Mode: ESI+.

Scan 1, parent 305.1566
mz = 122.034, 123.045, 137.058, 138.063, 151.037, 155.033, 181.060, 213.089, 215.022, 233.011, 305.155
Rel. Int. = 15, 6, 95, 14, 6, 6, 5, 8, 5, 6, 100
annotation = -, C7H7O2+ (loss of C5H19NaO5), -, -, -, -, -, -, -, -, precursor
What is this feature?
[M+Na]+ of C12H26O7, probably Hexaethylene glycol, OCCOCCOCCOCCOCCOCCO. Another ion of the same compound would help confirm this. Estimated probability 0.77. Retention time: 2.0 min.

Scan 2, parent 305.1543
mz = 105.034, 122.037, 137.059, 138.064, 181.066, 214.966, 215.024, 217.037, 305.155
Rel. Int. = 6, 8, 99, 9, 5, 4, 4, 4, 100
annotation = C7H5O+, -, C8H9O2+ (loss of C4H17NaO5), -, -, -, -, -, precursor
Which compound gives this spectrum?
[M+Na]+ of C12H26O7, probably Hexaethylene glycol, OCCOCCOCCOCCOCCOCCO. Another ion of the same compound would help confirm this. Estimated probability 0.73. Retention time: 2.0 min.

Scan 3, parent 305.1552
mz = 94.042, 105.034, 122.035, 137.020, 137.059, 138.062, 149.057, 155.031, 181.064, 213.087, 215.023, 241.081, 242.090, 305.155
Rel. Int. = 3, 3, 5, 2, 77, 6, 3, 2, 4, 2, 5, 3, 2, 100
annotation = -, C7H5O+, -, -, C8H9O2+ (loss of C4H17NaO5), -, -, -, -, -, -, -, -, precursor
Annotation?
[M+Na]+ of C12H26O7, probably Hexaethylene glycol, OCCOCCOCCOCCOCCOCCO. Another ion of the same compound would help confirm this. Estimated probability 0.71. Retention time: 2.0 min.

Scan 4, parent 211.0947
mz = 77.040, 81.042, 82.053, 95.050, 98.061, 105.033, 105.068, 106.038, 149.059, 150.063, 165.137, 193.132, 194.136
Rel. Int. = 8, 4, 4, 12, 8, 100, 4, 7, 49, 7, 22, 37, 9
annotation = -, -, -, C6H7O+ (loss of C5H8O3), -, C7H5O+ (loss of C4H10O3), -, -, C9H9O2+ (loss of C2H6O2), -, -, -, -
What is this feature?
[M+H]+ of C11H14O4; best candidate, uncertain: 2-(2-Hydroxyethoxy)ethyl benzoate, O=C(OCCOCCO)c1ccccc1. Class: Benzene and substituted derivatives. This scan alone may not settle the call. Estimated probability 0.53. Retention time: 2.2 min.
Ranked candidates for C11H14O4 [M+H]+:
2-(2-Hydroxyethoxy)ethyl benzoate, O=C(OCCOCCO)c1ccccc1, p=0.53
something else, p=0.47

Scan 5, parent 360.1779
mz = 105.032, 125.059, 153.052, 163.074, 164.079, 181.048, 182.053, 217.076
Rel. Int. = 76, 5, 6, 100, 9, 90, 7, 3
annotation = C7H5O+, C7H9O2+, -, C10H11O2+ (loss of C10H15NO3), -, C9H9O4+ (loss of C11H17NO), -, -
Best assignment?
[M+NH4]+ of C20H22O5; best candidate, uncertain: Di(propylene glycol) dibenzoate, CC(COCC(C)OC(=O)c1ccccc1)OC(=O)c1ccccc1. Estimated probability 0.60. Retention time: 2.3 min.
Ranked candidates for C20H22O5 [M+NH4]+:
Di(propylene glycol) dibenzoate, CC(COCC(C)OC(=O)c1ccccc1)OC(=O)c1ccccc1, p=0.60
3-(3-benzoyloxypropoxy)propyl benzoate, O=C(OCCCOCCCOC(=O)c1ccccc1)c1ccccc1, p=0.11
2-(2-benzoyloxypropoxy)propyl benzoate, CC(COC(=O)c1ccccc1)OCC(C)OC(=O)c1ccccc1, p=0.11
something else, p=0.18

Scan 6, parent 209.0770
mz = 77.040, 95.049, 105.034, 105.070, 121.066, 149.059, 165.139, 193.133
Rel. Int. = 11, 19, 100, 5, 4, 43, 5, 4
annotation = C6H5+ (loss of C3H9NaO4), C6H7O+ (loss of C3H7NaO3), C7H5O+ (loss of C2H9NaO3), C8H9+ (loss of CH5NaO4), -, C9H9O2+ (loss of H5NaO2), -, -
What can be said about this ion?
C9H14NaO4+; most likely C9H14O4 as [M+Na]+. No structure assigned. Another ion of the same compound would help confirm this. Estimated probability 0.80. Retention time: 2.3 min.

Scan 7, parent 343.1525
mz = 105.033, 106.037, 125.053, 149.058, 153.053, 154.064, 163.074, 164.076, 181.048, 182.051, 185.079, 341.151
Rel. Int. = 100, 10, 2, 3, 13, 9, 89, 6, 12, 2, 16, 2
annotation = C7H5O+, -, -, -, C8H9O3+ (loss of C12H14O2), -, C10H11O2+ (loss of C10H12O3), -, C9H9O4+ (loss of C11H14O), -, C9H13O4+ (loss of C11H10O), -
What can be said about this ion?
[M+H]+ of C20H22O5; best candidate, uncertain: Di(propylene glycol) dibenzoate, CC(COCC(C)OC(=O)c1ccccc1)OC(=O)c1ccccc1. Class: Benzene and substituted derivatives. Estimated probability 0.59. Retention time: 2.3 min.
Ranked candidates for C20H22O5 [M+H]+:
Di(propylene glycol) dibenzoate, CC(COCC(C)OC(=O)c1ccccc1)OC(=O)c1ccccc1, p=0.59
2-(2-benzoyloxypropoxy)propyl benzoate, CC(COC(=O)c1ccccc1)OCC(C)OC(=O)c1ccccc1, p=0.11
3-(3-benzoyloxypropoxy)propyl benzoate, O=C(OCCCOCCCOC(=O)c1ccccc1)c1ccccc1, p=0.10
2-(1-benzoyloxypropan-2-yloxy)propyl benzoate, CC(COC(=O)c1ccccc1)OC(C)COC(=O)c1ccccc1, p=0.09
something else, p=0.11

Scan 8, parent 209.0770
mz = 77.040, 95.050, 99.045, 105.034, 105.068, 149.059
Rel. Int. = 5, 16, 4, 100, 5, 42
annotation = -, C6H7O+ (loss of C3H7NaO3), C5H7O2+ (loss of C4H7NaO2), C7H5O+ (loss of C2H9NaO3), -, C9H9O2+ (loss of H5NaO2)
Best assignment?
C9H14NaO4+; most likely C9H14O4 as [M+Na]+. No structure assigned. Another ion of the same compound would help confirm this. Estimated probability 0.76. Retention time: 2.3 min.

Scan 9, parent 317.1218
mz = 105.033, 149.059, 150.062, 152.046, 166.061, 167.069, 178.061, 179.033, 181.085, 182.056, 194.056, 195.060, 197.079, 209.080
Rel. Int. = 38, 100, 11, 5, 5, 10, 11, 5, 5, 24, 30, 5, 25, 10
annotation = C7H5O+, C9H9O2+ (loss of C5H12O6), -, -, -, C9H11O3+ (loss of C5H10O5), -, -, C10H13O3+ (loss of C4H8O5), -, -, -, C10H13O4+ (loss of C4H8O4), C11H13O4+ (loss of C3H8O4)
What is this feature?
Tentative composition C14H21O8+. The call may need more than this one scan. Estimated probability 0.62. Retention time: 2.5 min.

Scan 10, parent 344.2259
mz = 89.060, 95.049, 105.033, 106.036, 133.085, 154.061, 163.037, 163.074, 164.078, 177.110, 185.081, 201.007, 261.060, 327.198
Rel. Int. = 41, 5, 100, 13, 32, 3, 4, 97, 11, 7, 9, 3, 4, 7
annotation = C4H9O2+, C6H7O+, C7H5O+, -, C6H13O3+, -, -, C10H11O2+ (loss of C4H23NO6), -, C8H17O4+ (loss of C6H17NO4), C9H13O4+ (loss of C5H21NO4), -, -, C14H31O8+ (loss of NH3)
Best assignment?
[M+NH4]+ of C14H30O8, probably heptaethylene glycol, OCCOCCOCCOCCOCCOCCOCCO. Class: Organooxygen compounds. Estimated probability 0.88. Retention time: 2.6 min.
Ranked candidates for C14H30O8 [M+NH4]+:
heptaethylene glycol, OCCOCCOCCOCCOCCOCCOCCO, p=0.88
something else, p=0.12

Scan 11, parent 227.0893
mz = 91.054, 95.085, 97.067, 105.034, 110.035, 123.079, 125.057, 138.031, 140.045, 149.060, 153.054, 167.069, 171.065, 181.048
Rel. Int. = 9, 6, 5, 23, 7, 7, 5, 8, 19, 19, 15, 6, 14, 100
annotation = C7H7+ (loss of C4H8O5), C7H11+ (loss of C4H4O5), -, C7H5O+ (loss of C4H10O4), -, C8H11O+ (loss of C3H4O4), -, -, -, C9H9O2+ (loss of C2H6O3), C8H9O3+ (loss of C3H6O2), C9H11O3+ (loss of C2H4O2), C8H11O4+ (loss of C3H4O), C9H9O4+ (loss of C2H6O)
Best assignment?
C11H15O5+; most likely C11H14O5 as [M+H]+. No structure assigned. This scan alone may not settle the call. Estimated probability 0.73. Retention time: 2.7 min.
Ranked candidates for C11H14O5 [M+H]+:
COc1cc(C(=O)CCO)cc(OC)c1O, p=0.25
something else, p=0.75

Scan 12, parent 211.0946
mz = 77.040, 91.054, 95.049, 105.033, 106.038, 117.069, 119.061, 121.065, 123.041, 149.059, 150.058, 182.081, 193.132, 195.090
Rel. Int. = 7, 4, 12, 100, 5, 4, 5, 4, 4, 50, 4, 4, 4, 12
annotation = C6H5+ phenyl, C7H7+ (loss of C4H8O4), C6H7O+ (loss of C5H8O3), C7H5O+ benzoyl, -, -, -, -, -, C9H9O2+ (loss of C2H6O2), -, -, -, -
What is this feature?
[M+H]+ of C11H14O4, probably 2-(2-Hydroxyethoxy)ethyl benzoate, O=C(OCCOCCO)c1ccccc1. Class: Benzene and substituted derivatives. Estimated probability 0.73. Retention time: 2.8 min.
Ranked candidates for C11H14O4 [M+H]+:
2-(2-Hydroxyethoxy)ethyl benzoate, O=C(OCCOCCO)c1ccccc1, p=0.73
something else, p=0.27

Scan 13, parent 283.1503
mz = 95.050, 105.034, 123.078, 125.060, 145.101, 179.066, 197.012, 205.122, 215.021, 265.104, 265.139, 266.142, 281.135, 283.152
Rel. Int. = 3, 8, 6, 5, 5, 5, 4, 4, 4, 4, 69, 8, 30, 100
annotation = C6H7O+ (loss of C7H17NaO4), C7H5O+ (loss of C6H19NaO4), -, C7H9O2+ (loss of C6H15NaO3), C11H13+ (loss of C2H11NaO5), C8H12NaO3+ (loss of C5H12O2), -, C13H17O2+ (loss of H7NaO3), -, -, C13H22NaO4+ (loss of H2O), -, -, precursor
What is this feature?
Tentative composition C13H24NaO5+. Estimated probability 0.71. Retention time: 2.8 min.

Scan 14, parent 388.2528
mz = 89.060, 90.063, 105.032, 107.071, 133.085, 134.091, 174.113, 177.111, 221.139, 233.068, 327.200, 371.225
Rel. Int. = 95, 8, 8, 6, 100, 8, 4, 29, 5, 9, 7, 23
annotation = C4H9O2+, -, C7H5O+, C4H11O3+, C6H13O3+, -, C8H16NO3+, C8H17O4+, -, -, C14H31O8+ (loss of C2H7NO), C16H35O9+ (loss of NH3)
Best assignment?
[M+NH4]+ of C16H34O9, probably Octaethylene glycol, OCCOCCOCCOCCOCCOCCOCCOCCO. Class: Organooxygen compounds. Estimated probability 0.89. Retention time: 2.8 min.
Ranked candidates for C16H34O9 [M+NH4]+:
Octaethylene glycol, OCCOCCOCCOCCOCCOCCOCCOCCO, p=0.89
something else, p=0.11

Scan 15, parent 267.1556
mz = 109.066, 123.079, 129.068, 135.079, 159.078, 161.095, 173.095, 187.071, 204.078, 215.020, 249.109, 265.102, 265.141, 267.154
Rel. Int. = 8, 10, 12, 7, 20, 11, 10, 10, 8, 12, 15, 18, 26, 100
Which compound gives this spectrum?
Low-mass fragments fit 109.066 C7H9O+. No confident formula. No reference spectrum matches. Retention time: 3.2 min.

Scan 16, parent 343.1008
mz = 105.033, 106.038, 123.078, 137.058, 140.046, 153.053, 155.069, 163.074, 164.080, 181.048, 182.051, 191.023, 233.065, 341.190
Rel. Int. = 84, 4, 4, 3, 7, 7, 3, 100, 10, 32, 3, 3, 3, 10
annotation = C7H5O+, -, -, -, -, C8H9O3+ (loss of C7H10O6), -, C10H11O2+ (loss of C5H8O7), -, C9H9O4+ (loss of C6H10O5), -, -, -, -
Best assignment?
Tentatively COc1cc(C(=O)OCC2OC(O)C(O)C(O)C2O)cc(OC)c1O or a related isomer (C15H20O10, [M+H-H2O]+). This scan alone may not settle the call. Estimated probability 0.50. Retention time: 3.2 min.
Ranked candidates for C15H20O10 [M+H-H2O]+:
COc1cc(C(=O)OCC2OC(O)C(O)C(O)C2O)cc(OC)c1O, p=0.24
Benzoic acid + 1O, 2MeO, O-Hex, COc1cc(C(=O)OC2OC(CO)C(O)C(O)C2O)cc(OC)c1O, p=0.07
COc1cc(C(=O)OC2C(O)OC(CO)C(O)C2O)cc(OC)c1O, p=0.04
COc1cc(C(=O)OC2C(O)C(O)OC(CO)C2O)cc(OC)c1O (in silico), p=0.03
something else, p=0.62

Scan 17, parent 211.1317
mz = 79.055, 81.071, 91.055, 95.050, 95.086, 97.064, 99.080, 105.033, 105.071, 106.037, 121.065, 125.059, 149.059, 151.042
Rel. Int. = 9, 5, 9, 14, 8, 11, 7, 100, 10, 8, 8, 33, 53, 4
annotation = C6H7+ (loss of C6H12O3), -, C7H7+ (loss of C5H12O3), C6H7O+ (loss of C6H12O2), C7H11+ (loss of C5H8O3), C6H9O+ (loss of C6H10O2), C6H11O+ (loss of C6H8O2), C7H5O+ (loss of C5H14O2), C8H9+ (loss of C4H10O3), -, C8H9O+ (loss of C4H10O2), C7H9O2+ (loss of C5H10O), C9H9O2+ (loss of C3H10O), -
Identity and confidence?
C12H19O3+; most likely C12H18O3 as [M+H]+. No structure assigned. This scan alone may not settle the call. Estimated probability 0.76. Retention time: 3.2 min.

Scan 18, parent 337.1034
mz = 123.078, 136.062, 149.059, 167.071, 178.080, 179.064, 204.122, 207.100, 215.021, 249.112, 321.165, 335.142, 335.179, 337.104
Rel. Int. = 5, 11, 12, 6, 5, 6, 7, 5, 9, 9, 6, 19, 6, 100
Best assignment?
Tentative composition C18H18NaO5+. This scan alone may not settle the call. Retention time: 3.2 min.

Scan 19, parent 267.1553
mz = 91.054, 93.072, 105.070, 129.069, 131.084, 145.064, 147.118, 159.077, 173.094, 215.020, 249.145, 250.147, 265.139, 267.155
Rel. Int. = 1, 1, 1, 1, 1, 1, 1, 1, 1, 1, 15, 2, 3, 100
annotation = C7H7+ (loss of C6H17NaO4), -, C8H9+ (loss of C5H15NaO4), C10H9+ (loss of C3H15NaO4), -, -, C11H15+ (loss of C2H9NaO4), -, -, -, C13H22NaO3+ (loss of H2O), -, -, precursor
Which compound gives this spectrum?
C13H24NaO4+; most likely C13H24O4 as [M+Na]+. No structure assigned. Estimated probability 0.80. Retention time: 3.3 min.
Ranked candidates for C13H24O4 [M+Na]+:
Brassylic acid, O=C(O)CCCCCCCCCCCC(=O)O, p=0.27
something else, p=0.73

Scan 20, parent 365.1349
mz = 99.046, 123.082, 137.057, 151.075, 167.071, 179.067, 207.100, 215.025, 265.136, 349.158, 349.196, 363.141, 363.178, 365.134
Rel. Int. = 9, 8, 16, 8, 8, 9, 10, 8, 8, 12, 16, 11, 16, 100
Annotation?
Tentative composition C20H22NaO5+. This scan alone may not settle the call. Retention time: 3.5 min.

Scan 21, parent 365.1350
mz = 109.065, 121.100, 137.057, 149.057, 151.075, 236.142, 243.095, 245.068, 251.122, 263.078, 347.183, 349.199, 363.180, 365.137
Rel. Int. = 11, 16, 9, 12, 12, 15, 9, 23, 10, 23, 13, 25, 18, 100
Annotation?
Tentative composition C20H22NaO5+. This scan alone may not settle the call. Retention time: 3.5 min.

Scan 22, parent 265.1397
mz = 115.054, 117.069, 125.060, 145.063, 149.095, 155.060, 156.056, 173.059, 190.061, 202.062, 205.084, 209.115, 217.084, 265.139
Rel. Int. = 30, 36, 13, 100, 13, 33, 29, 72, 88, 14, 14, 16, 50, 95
annotation = C9H7+ (loss of C4H15NaO4), C9H9+ (loss of C4H13NaO4), C7H9O2+ (loss of C6H13NaO2), -, C10H13O+ (loss of C3H9NaO3), -, -, -, -, -, C10H14NaO3+ (loss of C3H8O), -, -, precursor
Identity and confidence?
C13H22NaO4+; most likely C13H22O4 as [M+Na]+. No structure assigned. This scan alone may not settle the call. Estimated probability 0.82. Retention time: 3.5 min.

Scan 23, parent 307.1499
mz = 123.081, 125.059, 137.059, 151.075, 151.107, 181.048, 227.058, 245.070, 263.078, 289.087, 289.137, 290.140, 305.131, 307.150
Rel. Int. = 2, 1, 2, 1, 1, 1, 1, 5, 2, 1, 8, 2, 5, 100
annotation = C8H11O+ (loss of C7H13NaO4), C7H9O2+ (loss of C8H15NaO3), C8H9O2+ (loss of C7H15NaO3), C9H11O2+ (loss of C6H13NaO3), C8H16NaO+ (loss of C7H8O4), -, -, -, -, -, C15H22NaO4+ (loss of H2O), -, -, precursor
Which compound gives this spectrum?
C15H24NaO5+; most likely C15H24O5 as [M+Na]+. No structure assigned. This scan alone may not settle the call. Estimated probability 0.85. Retention time: 3.6 min.
Ranked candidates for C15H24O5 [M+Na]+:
CC1(C)OOC2(O)CC(C)(O)C3CCC(C)(O)C3C=C12, p=0.10
Dihydroartemisinin, CC1CCC2C(C)C(O)OC3OC4(C)CCC1C32OO4, p=0.06
something else, p=0.84

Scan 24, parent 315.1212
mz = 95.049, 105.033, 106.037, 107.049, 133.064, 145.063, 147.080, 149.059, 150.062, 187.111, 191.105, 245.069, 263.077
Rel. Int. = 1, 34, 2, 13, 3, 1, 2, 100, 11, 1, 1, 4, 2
annotation = -, C7H5O+ benzoyl, -, C7H7O+, -, -, -, C9H9O2+ (loss of C9H10O3), -, -, -, -, -
Which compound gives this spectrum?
[M+H]+ of C18H18O5, probably Diethylene glycol dibenzoate, O=C(OCCOCCOC(=O)c1ccccc1)c1ccccc1. This scan alone may not settle the call. Estimated probability 0.79. Retention time: 3.6 min.
Ranked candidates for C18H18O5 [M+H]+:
Diethylene glycol dibenzoate, O=C(OCCOCCOC(=O)c1ccccc1)c1ccccc1, p=0.79
something else, p=0.21

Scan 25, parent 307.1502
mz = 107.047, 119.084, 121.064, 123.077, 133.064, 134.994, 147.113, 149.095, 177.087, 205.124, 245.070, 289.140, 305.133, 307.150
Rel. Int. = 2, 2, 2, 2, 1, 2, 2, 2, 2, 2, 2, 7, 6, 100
annotation = -, C9H11+ (loss of C6H13NaO5), C8H9O+ (loss of C7H15NaO4), C6H12NaO+ (loss of C9H12O4), C9H9O+ (loss of C6H15NaO4), -, -, -, C9H14NaO2+ (loss of C6H10O3), -, -, C15H22NaO4+ (loss of H2O), -, precursor
What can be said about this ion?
C15H24NaO5+; most likely C15H24O5 as [M+Na]+. No structure assigned. This scan alone may not settle the call. Estimated probability 0.85. Retention time: 3.6 min.
Ranked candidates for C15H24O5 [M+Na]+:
CC1(C)OOC2(O)CC(C)(O)C3CCC(C)(O)C3C=C12, p=0.10
Dihydroartemisinin, CC1CCC2C(C)C(O)OC3OC4(C)CCC1C32OO4, p=0.06
something else, p=0.84

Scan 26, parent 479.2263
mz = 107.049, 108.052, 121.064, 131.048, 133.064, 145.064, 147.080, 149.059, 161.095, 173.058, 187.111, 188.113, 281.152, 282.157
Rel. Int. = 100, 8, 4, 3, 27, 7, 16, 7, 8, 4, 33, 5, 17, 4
annotation = C7H7O+, -, -, -, C9H9O+, C10H9O+, C10H11O+, C9H9O2+, C11H13O+, C11H9O2+, C13H15O+, -, C19H21O2+ (loss of C6H14O7), -
What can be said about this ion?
Tentatively OCC1OC(OC(CCc2ccc(O)cc2)CC(O)CCc2ccc(O)cc2)C(O)C(O)C1O or a related isomer (C25H34O9, [M+H]+). Class: Diarylheptanoids. Estimated probability 0.52. Retention time: 3.6 min.
Ranked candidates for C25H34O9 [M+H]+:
OCC1OC(OC(CCc2ccc(O)cc2)CC(O)CCc2ccc(O)cc2)C(O)C(O)C1O, p=0.32
OCC1OC(OC(CCc2ccc(O)cc2)C(O)CCCc2ccc(O)cc2)C(O)C(O)C1O, p=0.04
something else, p=0.64

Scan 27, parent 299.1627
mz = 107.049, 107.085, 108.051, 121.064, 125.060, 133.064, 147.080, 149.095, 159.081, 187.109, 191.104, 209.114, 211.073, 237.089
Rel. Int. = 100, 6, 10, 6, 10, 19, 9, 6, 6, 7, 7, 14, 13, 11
annotation = C7H7O+ (loss of C12H16O2), C8H11+ (loss of C11H12O3), -, C8H9O+ (loss of C11H14O2), C7H9O2+ (loss of C12H14O), C9H9O+ (loss of C10H14O2), C10H11O+ (loss of C9H12O2), C10H13O+ (loss of C9H10O2), C11H11O+ (loss of C8H12O2), C13H15O+ (loss of C6H8O2), C12H15O2+ (loss of C7H8O), C12H17O3+ (loss of C7H6), C14H11O2+ (loss of C5H12O), C16H13O2+ (loss of C3H10O)
Best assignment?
The ion is C19H23O3+. This scan alone may not settle the call. Estimated probability 0.92. Retention time: 3.6 min.
Ranked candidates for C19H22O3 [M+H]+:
1,7-bis(4-hydroxyphenyl)heptan-3-one, O=C(CCCCc1ccc(O)cc1)CCc1ccc(O)cc1, p=0.12
Oc1ccc(CCC2CCCC(c3ccc(O)cc3)O2)cc1, p=0.04
something else, p=0.84

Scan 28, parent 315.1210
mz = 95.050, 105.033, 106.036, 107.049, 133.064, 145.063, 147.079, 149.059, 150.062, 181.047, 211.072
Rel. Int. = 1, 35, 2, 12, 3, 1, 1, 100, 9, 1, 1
annotation = -, C7H5O+ benzoyl, -, C7H7O+, -, -, -, C9H9O2+ (loss of C9H10O3), -, -, -
What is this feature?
[M+H]+ of C18H18O5, probably Diethylene glycol dibenzoate, O=C(OCCOCCOC(=O)c1ccccc1)c1ccccc1. This scan alone may not settle the call. Estimated probability 0.84. Retention time: 3.6 min.
Ranked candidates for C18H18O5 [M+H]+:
Diethylene glycol dibenzoate, O=C(OCCOCCOC(=O)c1ccccc1)c1ccccc1, p=0.84
something else, p=0.16

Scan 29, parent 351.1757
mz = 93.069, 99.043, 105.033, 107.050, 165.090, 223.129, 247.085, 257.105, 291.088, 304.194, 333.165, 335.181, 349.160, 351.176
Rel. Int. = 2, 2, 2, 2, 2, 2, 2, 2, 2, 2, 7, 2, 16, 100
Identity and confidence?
Tentative composition C17H28NaO6+. Another ion of the same compound would help confirm this. Retention time: 3.7 min.

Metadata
Species: Homo sapiens
Instrument: maXis
Study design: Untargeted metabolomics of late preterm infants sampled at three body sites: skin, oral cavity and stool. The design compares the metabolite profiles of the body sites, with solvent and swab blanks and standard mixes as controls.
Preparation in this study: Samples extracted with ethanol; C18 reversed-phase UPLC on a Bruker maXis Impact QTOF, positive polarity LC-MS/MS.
Material: oral cavity swab
Method: C18 RP-UPLC maXis Impact positive mode
Clinical group: healthy late preterm infant
